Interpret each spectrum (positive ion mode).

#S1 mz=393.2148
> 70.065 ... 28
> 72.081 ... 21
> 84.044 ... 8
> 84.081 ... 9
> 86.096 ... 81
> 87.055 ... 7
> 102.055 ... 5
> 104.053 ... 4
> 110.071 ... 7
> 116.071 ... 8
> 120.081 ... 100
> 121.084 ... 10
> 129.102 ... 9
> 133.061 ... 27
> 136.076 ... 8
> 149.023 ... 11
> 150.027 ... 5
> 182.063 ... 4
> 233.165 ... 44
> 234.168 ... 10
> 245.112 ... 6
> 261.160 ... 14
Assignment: Tentatively Leu-Phe-Asn, CC(C)CC(N)C(=O)NC(Cc1ccccc1)C(=O)NC(CC(N)=O)C(=O)O or a related isomer (C19H28N4O5, [M+H]+). Class: Polypeptides. Estimated probability 0.52. Retention 106 s.
Annotated peaks: 70.065 = C4H8N+; 72.081 = C4H10N+; 84.044 = C4H6NO+; 84.081 = C5H10N+; 86.096 = C5H12N+; 87.055 = C3H7N2O+; 102.055 = C4H8NO2+; 110.071 = C5H8N3+; 116.071 = C5H10NO2+; 120.081 = C8H10N+; 129.102 = C6H13N2O+; 133.061 = C4H9N2O3+; 136.076 = C8H10NO+; 149.023 = C8H5O3+; 233.165 = C14H21N2O+; 245.112 = C10H17N2O5+; 261.160 = C15H21N2O2+

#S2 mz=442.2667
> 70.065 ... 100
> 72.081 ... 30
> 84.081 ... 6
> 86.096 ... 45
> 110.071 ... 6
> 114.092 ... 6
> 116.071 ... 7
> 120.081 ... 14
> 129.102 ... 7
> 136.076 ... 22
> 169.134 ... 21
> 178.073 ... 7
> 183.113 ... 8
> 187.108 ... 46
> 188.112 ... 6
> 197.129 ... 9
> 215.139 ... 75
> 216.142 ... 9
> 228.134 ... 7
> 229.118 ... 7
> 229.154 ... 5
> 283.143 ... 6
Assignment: Ion formula probably C20H36N5O6+. Another ion of the same compound would help confirm this. Estimated probability 0.87. Retention 106 s.
Annotated peaks: 70.065 = C4H8N+; 72.081 = C4H10N+; 84.081 = C5H10N+; 86.096 = C5H12N+; 110.071 = C5H8N3+; 114.092 = C6H12NO+; 116.071 = C5H10NO2+; 120.081 = C8H10N+; 129.102 = C6H13N2O+; 136.076 = C8H10NO+; 169.134 = C9H17N2O+; 178.073 = C7H8N5O+; 183.113 = C9H15N2O2+; 187.108 = C8H15N2O3+; 197.129 = C10H17N2O2+; 215.139 = C10H19N2O3+; 228.134 = C10H18N3O3+; 229.118 = C10H17N2O4+; 229.154 = C11H21N2O3+; 283.143 = C17H19N2O2+

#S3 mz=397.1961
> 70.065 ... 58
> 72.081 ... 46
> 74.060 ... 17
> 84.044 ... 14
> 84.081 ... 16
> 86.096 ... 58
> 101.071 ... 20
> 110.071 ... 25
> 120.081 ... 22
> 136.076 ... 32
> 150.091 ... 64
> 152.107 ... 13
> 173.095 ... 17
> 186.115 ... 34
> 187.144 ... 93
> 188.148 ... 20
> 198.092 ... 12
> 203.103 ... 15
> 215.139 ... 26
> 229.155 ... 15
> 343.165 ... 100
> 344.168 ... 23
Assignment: Ion C19H29N2O7+, likely [M+H]+ of C19H28N2O7; structure open. Estimated probability 0.89. Retention 106 s.
Annotated peaks: 70.065 = C4H8N+; 72.081 = C4H10N+; 74.060 = C3H8NO+; 84.044 = C4H6NO+; 84.081 = C5H10N+; 86.096 = C5H12N+; 101.071 = C4H9N2O+; 120.081 = C8H10N+; 136.076 = C8H10NO+; 150.091 = C9H12NO+; 152.107 = C9H14NO+; 186.115 = C12H14N2+•; 187.144 = C9H19N2O2+; 198.092 = C13H12NO+; 203.103 = C8H15N2O4+; 215.139 = C10H19N2O3+; 229.155 = C11H21N2O3+; 343.165 = C19H23N2O4+

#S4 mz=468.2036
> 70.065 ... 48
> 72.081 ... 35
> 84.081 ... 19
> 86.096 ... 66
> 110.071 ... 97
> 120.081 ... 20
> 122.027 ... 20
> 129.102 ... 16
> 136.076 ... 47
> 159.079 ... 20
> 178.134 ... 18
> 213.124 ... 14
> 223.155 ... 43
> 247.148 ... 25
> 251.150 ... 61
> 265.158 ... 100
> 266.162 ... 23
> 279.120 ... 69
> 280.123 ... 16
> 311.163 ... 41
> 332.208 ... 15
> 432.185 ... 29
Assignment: Ion C23H34NO7S+, likely [M+H]+ of C23H33NO7S; structure open. This scan alone may not settle the call. Estimated probability 0.72. Retention 107 s.
Annotated peaks: 70.065 = C4H8N+; 72.081 = C4H10N+; 84.081 = C5H10N+; 86.096 = C5H12N+; 120.081 = C8H10N+; 122.027 = C3H8NO2S+; 136.076 = C8H10NO+; 178.134 = C12H18O+•; 223.155 = C10H23O5+; 247.148 = C19H19+; 251.150 = C11H23O6+; 265.158 = C19H21O+; 311.163 = C20H23O3+; 332.208 = C16H30NO6+; 432.185 = C23H30NO5S+

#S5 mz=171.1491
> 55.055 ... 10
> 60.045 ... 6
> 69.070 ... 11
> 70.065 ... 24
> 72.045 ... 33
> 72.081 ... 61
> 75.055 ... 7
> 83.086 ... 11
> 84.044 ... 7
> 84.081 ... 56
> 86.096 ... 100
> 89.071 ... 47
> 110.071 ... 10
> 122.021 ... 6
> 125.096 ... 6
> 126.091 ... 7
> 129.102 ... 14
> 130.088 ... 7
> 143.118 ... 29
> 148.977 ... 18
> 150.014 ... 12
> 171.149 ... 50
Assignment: Ion C9H19N2O+, likely [M+H]+ of C9H18N2O; structure open. This scan alone may not settle the call. Estimated probability 0.81. Retention 107 s.
Annotated peaks: 55.055 = C4H7+; 60.045 = C2H6NO+; 69.070 = C5H9+; 70.065 = C4H8N+; 72.045 = C3H6NO+; 72.081 = C4H10N+; 75.055 = C2H7N2O+; 83.086 = C6H11+; 84.044 = C4H6NO+; 84.081 = C5H10N+; 86.096 = C5H12N+; 89.071 = C3H9N2O+; 125.096 = C8H13O+; 126.091 = C7H12NO+; 129.102 = C6H13N2O+; 143.118 = C7H15N2O+; 171.149 = precursor

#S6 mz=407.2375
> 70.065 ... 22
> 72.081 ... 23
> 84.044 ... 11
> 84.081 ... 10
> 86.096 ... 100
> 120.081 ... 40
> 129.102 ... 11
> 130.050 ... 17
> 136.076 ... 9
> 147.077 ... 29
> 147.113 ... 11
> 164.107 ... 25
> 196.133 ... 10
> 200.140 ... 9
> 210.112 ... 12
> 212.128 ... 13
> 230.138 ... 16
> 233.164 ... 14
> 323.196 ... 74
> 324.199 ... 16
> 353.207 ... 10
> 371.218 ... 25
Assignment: Candidate ion formulas, none certain: C18H35N2O8+, score 0.57. If right, neutral C18H34N2O8, [M+H]+. Assuming C18H35N2O8+: fragments: 371.218 C18H31N2O6+, 353.207 C18H29N2O5+, 323.196 C17H27N2O4+, 230.138 C11H20NO4+, 212.128 C11H18NO3+, 210.112 C11H16NO3+, 196.133 C11H18NO2+, 164.107 C10H14NO+, 147.113 C6H15N2O2+, 147.077 C5H11N2O3+, 136.076 C8H10NO+, 130.050 C5H8NO3+, 129.102 C6H13N2O+, 120.081 C8H10N+, 86.096 C5H12N+, 84.081 C5H10N+, 84.044 C4H6NO+, 72.081 C4H10N+, 70.065 C4H8N+. Precursor loses 2 H2O to 371.218, 3 H2O to 353.207. Retention 108 s.

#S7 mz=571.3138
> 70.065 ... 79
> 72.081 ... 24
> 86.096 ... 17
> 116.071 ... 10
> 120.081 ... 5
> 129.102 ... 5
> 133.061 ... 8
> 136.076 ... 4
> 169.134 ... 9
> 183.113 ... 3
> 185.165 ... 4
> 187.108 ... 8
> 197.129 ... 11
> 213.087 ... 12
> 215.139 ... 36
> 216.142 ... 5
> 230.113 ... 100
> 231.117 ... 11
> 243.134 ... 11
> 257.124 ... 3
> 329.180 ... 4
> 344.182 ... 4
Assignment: Low-mass fragments fit 120.081 C8H10N+, 116.071 C5H10NO2+, 86.096 C5H12N+, 72.081 C4H10N+, 70.065 C4H8N+. Retention 109 s.

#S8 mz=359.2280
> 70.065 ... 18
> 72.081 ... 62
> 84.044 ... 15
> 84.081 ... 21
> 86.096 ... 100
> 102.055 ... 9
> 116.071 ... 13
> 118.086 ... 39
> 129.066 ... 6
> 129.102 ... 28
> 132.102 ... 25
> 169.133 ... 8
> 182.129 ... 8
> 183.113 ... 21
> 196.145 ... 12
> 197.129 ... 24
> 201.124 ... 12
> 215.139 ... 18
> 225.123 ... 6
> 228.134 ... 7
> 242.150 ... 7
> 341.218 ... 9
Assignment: Tentatively Gln-Val-Leu, CC(C)CC(NC(=O)C(NC(=O)C(N)CCC(N)=O)C(C)C)C(=O)O or a related isomer (C16H30N4O5, [M+H]+). Estimated probability 0.51. Retention 112 s.
Possible structures for C16H30N4O5 [M+H]+ (probability): Gln-Val-Leu, CC(C)CC(NC(=O)C(NC(=O)C(N)CCC(N)=O)C(C)C)C(=O)O 0.17; Gln-Val-Ile, CCC(C)C(NC(=O)C(NC(=O)C(N)CCC(N)=O)C(C)C)C(=O)O 0.10; Gln-Leu-Val, CC(C)CC(NC(=O)C(N)CCC(N)=O)C(=O)NC(C(=O)O)C(C)C 0.05; something else 0.68
Annotated peaks: 70.065 = C4H8N+; 72.081 = C4H10N+; 84.044 = C4H6NO+; 84.081 = C5H10N+; 86.096 = C5H12N+; 102.055 = C4H8NO2+; 116.071 = C5H10NO2+; 118.086 = C5H12NO2+; 129.066 = C5H9N2O2+; 129.102 = C6H13N2O+; 132.102 = C6H14NO2+; 169.133 = C9H17N2O+; 182.129 = C9H16N3O+; 183.113 = C9H15N2O2+; 196.145 = C10H18N3O+; 197.129 = C10H17N2O2+; 201.124 = C9H17N2O3+; 215.139 = C10H19N2O3+; 225.123 = C11H17N2O3+; 228.134 = C10H18N3O3+; 242.150 = C11H20N3O3+; 341.218 = C16H29N4O4+

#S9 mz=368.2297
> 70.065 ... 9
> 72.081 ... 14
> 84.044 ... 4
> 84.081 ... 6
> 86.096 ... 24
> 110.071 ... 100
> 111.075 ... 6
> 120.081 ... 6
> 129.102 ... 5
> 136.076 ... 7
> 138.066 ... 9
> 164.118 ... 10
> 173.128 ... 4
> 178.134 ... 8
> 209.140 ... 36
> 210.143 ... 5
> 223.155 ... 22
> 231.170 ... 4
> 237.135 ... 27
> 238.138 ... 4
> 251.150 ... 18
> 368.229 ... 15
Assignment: Ion C17H30N5O4+, likely [M+H]+ of C17H29N5O4; structure open. Estimated probability 0.99. Retention 112 s.
Possible structures for C17H29N5O4 [M+H]+ (probability): CCC(C)C(NC(=O)C(NC(=O)C(N)Cc1cnc[nH]1)C(C)C)C(=O)O 0.17; CC(C)CC(NC(=O)C(NC(=O)C(N)Cc1cnc[nH]1)C(C)C)C(=O)O 0.06; something else 0.77
Annotated peaks: 70.065 = C4H8N+; 72.081 = C4H10N+; 84.044 = C4H6NO+; 84.081 = C5H10N+; 86.096 = C5H12N+; 110.071 = C5H8N3+; 120.081 = C8H10N+; 129.102 = C6H13N2O+; 136.076 = C8H10NO+; 138.066 = C6H8N3O+; 164.118 = C9H14N3+; 173.128 = C8H17N2O2+; 178.134 = C10H16N3+; 209.140 = C10H17N4O+; 223.155 = C11H19N4O+; 237.135 = C11H17N4O2+; 251.150 = C12H19N4O2+; 368.229 = precursor

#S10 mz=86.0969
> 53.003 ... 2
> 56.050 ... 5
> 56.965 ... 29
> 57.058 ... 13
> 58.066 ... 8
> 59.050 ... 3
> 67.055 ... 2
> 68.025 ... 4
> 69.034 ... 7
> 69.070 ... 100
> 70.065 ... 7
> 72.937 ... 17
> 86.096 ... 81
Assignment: Ion C5H12N+, likely [M+H]+ of C5H11N; structure open. Estimated probability 0.75. Retention 113 s.
Possible structures for C5H11N [M+H]+ (probability): Piperidine, C1CCNCC1 0.08; pentan-2-imine, CCCC(C)=N 0.07; something else 0.85
Annotated peaks: 56.050 = C3H6N+; 58.066 = C3H8N+; 69.070 = C5H9+; 70.065 = C4H8N+; 86.096 = precursor

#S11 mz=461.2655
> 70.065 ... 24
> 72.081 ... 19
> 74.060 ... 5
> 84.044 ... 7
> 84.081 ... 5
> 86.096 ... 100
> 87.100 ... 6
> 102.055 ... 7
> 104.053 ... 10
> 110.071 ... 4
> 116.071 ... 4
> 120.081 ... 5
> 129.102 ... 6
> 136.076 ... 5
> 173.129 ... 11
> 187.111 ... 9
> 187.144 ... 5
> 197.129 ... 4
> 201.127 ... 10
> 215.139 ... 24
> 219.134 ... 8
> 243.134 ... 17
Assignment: Candidate ion formulas, none certain: C25H37N2O6+, score 0.09. Low-mass fragments fit 102.055 C4H8NO2+, 86.096 C5H12N+, 84.081 C5H10N+, 84.044 C4H6NO+, 74.060 C3H8NO+, 72.081 C4H10N+, 70.065 C4H8N+. Retention 116 s.

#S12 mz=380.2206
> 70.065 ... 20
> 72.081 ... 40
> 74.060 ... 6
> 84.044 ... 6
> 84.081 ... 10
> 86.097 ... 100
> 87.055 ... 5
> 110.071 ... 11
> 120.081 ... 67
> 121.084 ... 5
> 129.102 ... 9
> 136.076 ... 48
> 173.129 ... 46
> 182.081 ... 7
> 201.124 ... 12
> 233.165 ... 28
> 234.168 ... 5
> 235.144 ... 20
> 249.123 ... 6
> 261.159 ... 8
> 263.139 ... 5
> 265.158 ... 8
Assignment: Tentatively Leu-Phe-Thr, CC(C)CC(N)C(=O)NC(Cc1ccccc1)C(=O)NC(C(=O)O)C(C)O or a related isomer (C19H29N3O5, [M+H]+). Estimated probability 0.52. Retention 117 s.
Possible structures for C19H29N3O5 [M+H]+ (probability): Ile-Phe-Thr, CCC(C)C(N)C(=O)NC(Cc1ccccc1)C(=O)NC(C(=O)O)C(C)O 0.11; Leu-Phe-Thr, CC(C)CC(N)C(=O)NC(Cc1ccccc1)C(=O)NC(C(=O)O)C(C)O 0.10; something else 0.79
Annotated peaks: 70.065 = C4H8N+; 72.081 = C4H10N+; 74.060 = C3H8NO+; 84.044 = C4H6NO+; 84.081 = C5H10N+; 86.097 = C5H12N+; 87.055 = C3H7N2O+; 110.071 = C5H8N3+; 120.081 = C8H10N+; 129.102 = C6H13N2O+; 136.076 = C8H10NO+; 173.129 = C8H17N2O2+; 182.081 = C9H12NO3+; 201.124 = C9H17N2O3+; 233.165 = C14H21N2O+; 235.144 = C13H19N2O2+; 249.123 = C13H17N2O3+; 261.159 = C15H21N2O2+; 263.139 = C14H19N2O3+

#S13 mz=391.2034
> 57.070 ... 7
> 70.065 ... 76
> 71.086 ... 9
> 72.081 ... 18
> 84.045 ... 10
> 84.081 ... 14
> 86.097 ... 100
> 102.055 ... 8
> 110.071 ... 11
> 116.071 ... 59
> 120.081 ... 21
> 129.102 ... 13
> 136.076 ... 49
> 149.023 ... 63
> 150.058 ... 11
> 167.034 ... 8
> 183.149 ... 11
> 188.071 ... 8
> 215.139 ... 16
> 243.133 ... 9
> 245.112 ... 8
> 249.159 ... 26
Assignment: Low-mass fragments fit 120.081 C8H10N+, 116.071 C5H10NO2+, 102.055 C4H8NO2+, 86.097 C5H12N+, 84.081 C5H10N+, 84.045 C4H6NO+, 72.081 C4H10N+, 71.086 C5H11+, 70.065 C4H8N+, 57.070 C4H9+. Retention 117 s.

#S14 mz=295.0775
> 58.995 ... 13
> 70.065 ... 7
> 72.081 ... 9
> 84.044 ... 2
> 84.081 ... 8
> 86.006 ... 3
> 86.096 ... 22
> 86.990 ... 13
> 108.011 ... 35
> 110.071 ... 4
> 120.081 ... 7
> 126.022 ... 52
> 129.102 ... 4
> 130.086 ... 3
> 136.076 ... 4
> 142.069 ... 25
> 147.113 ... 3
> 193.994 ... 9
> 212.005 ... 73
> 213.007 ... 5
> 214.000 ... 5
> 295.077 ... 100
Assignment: Ion C10H19N2O4S2+, likely [M+H]+ of C10H18N2O4S2; structure open. Class: Carboxylic acids and derivatives. Estimated probability 0.81. Retention 122 s.
Possible structures for C10H18N2O4S2 [M+H]+ (probability): CCC(C)C1=NC(C(=O)NCCS(=O)(=O)O)CS1 0.48; something else 0.52
Annotated peaks: 58.995 = C2H3S+; 70.065 = C4H8N+; 72.081 = C4H10N+; 84.081 = C5H10N+; 86.006 = C3H4NS+; 86.096 = C5H12N+; 86.990 = C3H3OS+; 108.011 = C2H6NO2S+; 120.081 = C8H10N+; 126.022 = C2H8NO3S+; 129.102 = C6H13N2O+; 136.076 = C8H10NO+; 142.069 = C7H12NS+; 147.113 = C6H15N2O2+; 193.994 = C5H8NO3S2+; 212.005 = C5H10NO4S2+; 214.000 = C8H8NO2S2+; 295.077 = precursor

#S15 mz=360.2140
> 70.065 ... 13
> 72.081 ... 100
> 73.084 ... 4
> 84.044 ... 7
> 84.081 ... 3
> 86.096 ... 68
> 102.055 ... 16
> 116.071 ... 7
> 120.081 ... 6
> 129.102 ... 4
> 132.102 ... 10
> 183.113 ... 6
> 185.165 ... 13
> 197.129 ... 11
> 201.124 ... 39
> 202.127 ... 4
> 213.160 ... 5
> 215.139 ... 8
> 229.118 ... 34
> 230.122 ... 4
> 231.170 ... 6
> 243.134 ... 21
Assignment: Ion C16H30N3O6+, likely [M+H]+ of C16H29N3O6; structure open. Estimated probability 1.00. Retention 123 s.
Possible structures for C16H29N3O6 [M+H]+ (probability): Val-Glu-Ile, CCC(C)C(NC(=O)C(CCC(=O)O)NC(=O)C(N)C(C)C)C(=O)O 0.07; Glu-Val-Ile, CCC(C)C(NC(=O)C(NC(=O)C(N)CCC(=O)O)C(C)C)C(=O)O 0.03; something else 0.90
Annotated peaks: 70.065 = C4H8N+; 72.081 = C4H10N+; 84.044 = C4H6NO+; 86.096 = C5H12N+; 102.055 = C4H8NO2+; 116.071 = C5H10NO2+; 120.081 = C8H10N+; 129.102 = C6H13N2O+; 132.102 = C6H14NO2+; 183.113 = C9H15N2O2+; 185.165 = C10H21N2O+; 197.129 = C10H17N2O2+; 201.124 = C9H17N2O3+; 213.160 = C11H21N2O2+; 215.139 = C10H19N2O3+; 229.118 = C10H17N2O4+; 231.170 = C11H23N2O3+; 243.134 = C11H19N2O4+

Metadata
Organism or sample type: Mus musculus
Acquired on: Q-Exactive
Preparation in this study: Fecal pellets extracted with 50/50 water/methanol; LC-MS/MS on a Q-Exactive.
Dose: 8 weeks
Treatment: intermittent hypoxia (IHH)
Latitude and longitude as deposited: 32.84 N, 117.26 W
Time: collection 16
Setting: In chamber
Genotype: LDLR knockout
Extract: 50/50 water/methanol
Medium: high-fat diet
Cage: 2
Material: feces
Dataset: Mouse Fecal Metabolites
MassIVE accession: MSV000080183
